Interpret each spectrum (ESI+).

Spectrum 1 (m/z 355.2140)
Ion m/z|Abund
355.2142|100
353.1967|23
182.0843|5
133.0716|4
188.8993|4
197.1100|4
Ranked ion formulas (unconfirmed): C20H27N4O2+ (70% of fragment height). If right, neutral C20H26N4O2, [M+H]+. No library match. Eluted at 0.1 min.

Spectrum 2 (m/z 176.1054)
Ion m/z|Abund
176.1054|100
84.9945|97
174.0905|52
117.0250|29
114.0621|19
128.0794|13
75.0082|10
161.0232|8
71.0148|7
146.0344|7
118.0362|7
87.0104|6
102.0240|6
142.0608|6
Small ions: 75.0082 C2H3O3+. Formula: undetermined. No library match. Eluted at 0.3 min.

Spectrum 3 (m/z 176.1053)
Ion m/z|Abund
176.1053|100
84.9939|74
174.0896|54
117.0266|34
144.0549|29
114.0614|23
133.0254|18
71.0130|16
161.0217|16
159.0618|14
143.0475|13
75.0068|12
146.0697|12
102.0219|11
Formula: undetermined. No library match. Eluted at 0.3 min.

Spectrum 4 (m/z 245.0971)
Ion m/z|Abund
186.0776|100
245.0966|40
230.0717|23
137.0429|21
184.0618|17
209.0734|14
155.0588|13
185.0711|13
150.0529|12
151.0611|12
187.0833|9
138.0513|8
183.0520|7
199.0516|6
Formula: undetermined. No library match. Eluted at 0.4 min.

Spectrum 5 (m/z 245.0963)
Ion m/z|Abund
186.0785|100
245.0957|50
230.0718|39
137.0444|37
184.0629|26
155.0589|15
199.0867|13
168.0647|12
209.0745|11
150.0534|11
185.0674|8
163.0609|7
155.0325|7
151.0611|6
Precursor loses 2 H2O to 209.0745. Formula: undetermined. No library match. Eluted at 0.4 min.

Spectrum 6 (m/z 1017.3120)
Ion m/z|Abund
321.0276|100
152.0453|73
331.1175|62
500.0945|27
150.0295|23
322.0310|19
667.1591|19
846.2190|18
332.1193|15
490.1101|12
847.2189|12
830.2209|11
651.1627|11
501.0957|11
Small ions: 152.0453 C6H6N3O2+, 150.0295 C6H4N3O2+. Formula: undetermined. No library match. Eluted at 0.5 min.

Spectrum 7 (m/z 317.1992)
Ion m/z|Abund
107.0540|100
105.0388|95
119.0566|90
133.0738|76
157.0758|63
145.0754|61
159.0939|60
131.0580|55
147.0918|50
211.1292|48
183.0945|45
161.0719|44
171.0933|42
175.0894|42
Small ions: 157.0758 C10H9N2+, 147.0918 C9H11N2+. Formula: undetermined. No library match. Eluted at 0.7 min.

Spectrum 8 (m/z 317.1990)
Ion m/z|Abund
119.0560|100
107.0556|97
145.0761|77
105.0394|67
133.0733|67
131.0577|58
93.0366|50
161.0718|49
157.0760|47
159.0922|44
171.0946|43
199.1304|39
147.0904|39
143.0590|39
Small ions: 159.0922 C10H11N2+, 157.0760 C10H9N2+, 145.0761 C9H9N2+. Formula: undetermined. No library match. Eluted at 0.7 min.

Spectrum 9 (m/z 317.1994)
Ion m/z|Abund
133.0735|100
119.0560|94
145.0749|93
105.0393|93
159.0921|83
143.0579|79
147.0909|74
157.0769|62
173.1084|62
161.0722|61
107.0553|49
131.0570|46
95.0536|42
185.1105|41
Small ions: 159.0921 C10H11N2+. Formula: undetermined. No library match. Eluted at 0.7 min.

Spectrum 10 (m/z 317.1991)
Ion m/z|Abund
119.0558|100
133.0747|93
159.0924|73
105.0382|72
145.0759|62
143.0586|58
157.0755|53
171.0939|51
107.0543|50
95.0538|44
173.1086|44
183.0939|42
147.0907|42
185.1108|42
Small ions: 157.0755 C10H9N2+, 145.0759 C9H9N2+. Formula: undetermined. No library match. Eluted at 0.8 min.

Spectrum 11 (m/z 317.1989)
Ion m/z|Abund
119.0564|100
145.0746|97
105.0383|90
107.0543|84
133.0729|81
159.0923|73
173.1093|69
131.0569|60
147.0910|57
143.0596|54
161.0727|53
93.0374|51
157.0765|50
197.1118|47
Small ions: 157.0765 C10H9N2+. Formula: undetermined. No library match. Eluted at 2.0 min.

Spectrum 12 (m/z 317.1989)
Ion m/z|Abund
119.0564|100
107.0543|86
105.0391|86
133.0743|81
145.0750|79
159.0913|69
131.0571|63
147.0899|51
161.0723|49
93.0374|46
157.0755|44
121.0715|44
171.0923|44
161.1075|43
Small ions: 161.1075 C10H13N2+, 159.0913 C10H11N2+, 157.0755 C10H9N2+. Formula: undetermined. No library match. Eluted at 2.0 min.

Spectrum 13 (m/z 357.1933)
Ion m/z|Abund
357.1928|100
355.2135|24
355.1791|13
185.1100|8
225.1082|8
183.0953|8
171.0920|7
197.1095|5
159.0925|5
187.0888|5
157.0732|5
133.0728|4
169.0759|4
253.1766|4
Small ions: 171.0920 C11H11N2+. Formula: undetermined. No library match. Eluted at 2.1 min.

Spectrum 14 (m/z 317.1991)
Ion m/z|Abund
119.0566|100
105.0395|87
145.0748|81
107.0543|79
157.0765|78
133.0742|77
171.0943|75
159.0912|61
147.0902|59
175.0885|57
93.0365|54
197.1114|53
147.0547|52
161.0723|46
Small ions: 159.0912 C10H11N2+, 157.0765 C10H9N2+. Formula: undetermined. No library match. Eluted at 2.5 min.

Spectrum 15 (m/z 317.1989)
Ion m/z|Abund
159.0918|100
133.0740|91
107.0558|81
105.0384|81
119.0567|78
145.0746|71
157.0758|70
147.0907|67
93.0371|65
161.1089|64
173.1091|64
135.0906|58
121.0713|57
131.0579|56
Small ions: 159.0918 C10H11N2+, 157.0758 C10H9N2+. Formula: undetermined. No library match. Eluted at 2.5 min.

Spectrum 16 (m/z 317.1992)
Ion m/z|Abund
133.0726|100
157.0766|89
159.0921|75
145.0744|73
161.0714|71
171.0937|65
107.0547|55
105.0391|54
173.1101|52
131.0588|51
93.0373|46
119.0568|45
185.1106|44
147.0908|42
Small ions: 159.0921 C10H11N2+, 157.0766 C10H9N2+. Formula: undetermined. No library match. Eluted at 2.6 min.

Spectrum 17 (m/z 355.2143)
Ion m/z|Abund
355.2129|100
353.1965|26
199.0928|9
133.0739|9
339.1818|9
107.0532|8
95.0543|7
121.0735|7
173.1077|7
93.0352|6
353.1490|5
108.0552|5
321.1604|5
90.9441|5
Small ions: 173.1077 C11H13N2+, 108.0552 C5H6N3+. Formula: undetermined. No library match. Eluted at 2.6 min.

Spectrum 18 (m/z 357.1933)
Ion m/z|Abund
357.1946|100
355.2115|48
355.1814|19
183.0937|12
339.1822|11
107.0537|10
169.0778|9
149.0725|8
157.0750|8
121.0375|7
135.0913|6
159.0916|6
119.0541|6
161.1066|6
Precursor loses H2O to 339.1822. Small ions: 159.0916 C10H11N2+, 135.0913 C8H11N2+. Formula: undetermined. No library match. Eluted at 2.7 min.

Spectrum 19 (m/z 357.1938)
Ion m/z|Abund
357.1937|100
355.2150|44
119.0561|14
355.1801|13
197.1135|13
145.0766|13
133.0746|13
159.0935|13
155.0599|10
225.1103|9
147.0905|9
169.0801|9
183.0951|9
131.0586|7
Small ions: 145.0766 C9H9N2+. Formula: undetermined. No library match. Eluted at 2.7 min.

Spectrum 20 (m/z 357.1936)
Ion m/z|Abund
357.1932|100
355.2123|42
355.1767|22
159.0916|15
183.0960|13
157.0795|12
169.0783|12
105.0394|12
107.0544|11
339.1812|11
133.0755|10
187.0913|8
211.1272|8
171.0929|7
Precursor loses H2O to 339.1812. Small ions: 159.0916 C10H11N2+, 133.0755 C8H9N2+. Formula: undetermined. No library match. Eluted at 2.7 min.

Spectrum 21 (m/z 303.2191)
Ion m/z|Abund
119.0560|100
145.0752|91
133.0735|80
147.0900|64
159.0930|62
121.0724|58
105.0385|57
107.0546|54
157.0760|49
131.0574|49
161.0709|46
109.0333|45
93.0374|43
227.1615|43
Small ions: 157.0760 C10H9N2+. Formula: undetermined. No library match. Eluted at 2.8 min.

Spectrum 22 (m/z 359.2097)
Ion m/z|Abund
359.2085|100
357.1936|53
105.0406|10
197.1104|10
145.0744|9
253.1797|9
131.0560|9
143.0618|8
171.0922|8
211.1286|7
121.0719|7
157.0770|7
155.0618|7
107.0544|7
Small ions: 171.0922 C11H11N2+. Formula: undetermined. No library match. Eluted at 2.9 min.

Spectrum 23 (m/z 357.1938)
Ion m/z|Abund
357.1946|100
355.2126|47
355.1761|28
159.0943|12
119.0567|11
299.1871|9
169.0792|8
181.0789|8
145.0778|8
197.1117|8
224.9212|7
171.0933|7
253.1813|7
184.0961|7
Formula: undetermined. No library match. Eluted at 2.9 min.

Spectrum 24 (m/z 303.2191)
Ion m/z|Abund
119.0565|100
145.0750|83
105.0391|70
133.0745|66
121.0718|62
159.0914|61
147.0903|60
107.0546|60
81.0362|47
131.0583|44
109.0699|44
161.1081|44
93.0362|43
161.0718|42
Small ions: 159.0914 C10H11N2+. Formula: undetermined. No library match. Eluted at 3.0 min.

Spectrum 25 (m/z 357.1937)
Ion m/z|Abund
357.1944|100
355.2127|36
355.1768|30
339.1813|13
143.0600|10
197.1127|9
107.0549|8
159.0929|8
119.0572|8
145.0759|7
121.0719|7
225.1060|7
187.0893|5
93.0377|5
Precursor loses H2O to 339.1813. Small ions: 145.0759 C9H9N2+, 143.0600 C9H7N2+. Formula: undetermined. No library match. Eluted at 3.0 min.

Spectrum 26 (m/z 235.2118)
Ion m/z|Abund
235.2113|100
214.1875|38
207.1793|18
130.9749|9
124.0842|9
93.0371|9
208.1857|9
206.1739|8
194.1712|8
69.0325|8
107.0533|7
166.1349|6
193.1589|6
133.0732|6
Precursor loses C2H4 to 207.1793. Formula: undetermined. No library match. Eluted at 3.1 min.

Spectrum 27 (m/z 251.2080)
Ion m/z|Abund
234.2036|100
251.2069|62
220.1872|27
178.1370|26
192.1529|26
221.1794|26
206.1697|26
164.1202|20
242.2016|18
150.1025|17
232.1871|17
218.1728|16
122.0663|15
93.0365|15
Formula: undetermined. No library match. Eluted at 3.1 min.

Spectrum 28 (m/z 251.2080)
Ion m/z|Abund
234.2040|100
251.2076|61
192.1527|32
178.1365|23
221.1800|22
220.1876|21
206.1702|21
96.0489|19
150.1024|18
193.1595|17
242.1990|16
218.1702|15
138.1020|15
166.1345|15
Formula: undetermined. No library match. Eluted at 3.1 min.

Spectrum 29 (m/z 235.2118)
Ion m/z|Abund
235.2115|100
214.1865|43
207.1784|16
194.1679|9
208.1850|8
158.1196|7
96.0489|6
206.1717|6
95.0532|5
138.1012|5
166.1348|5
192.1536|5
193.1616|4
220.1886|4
Formula: undetermined. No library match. Eluted at 3.1 min.

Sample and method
Sample origin: Sarcophyton glaucum
Acquired on: maXis
Preparation in this study: Dried coral extracted with dichloromethane-methanol (1:1); reverse-phase C18 LC, ESI positive mode on a Bruker maXis QTOF.
Extract: dichloromethane-methanol (1:1)
Setting: marine, 5-30 m depth
Method: C18 reverse phase, ESI positive, maXis
Material: soft coral, dried
Title: Indonesian Marine Soft Coral in Sabang Island 2020
Keywords: Diterpenoid, Cembrane, Sabang Island
Repository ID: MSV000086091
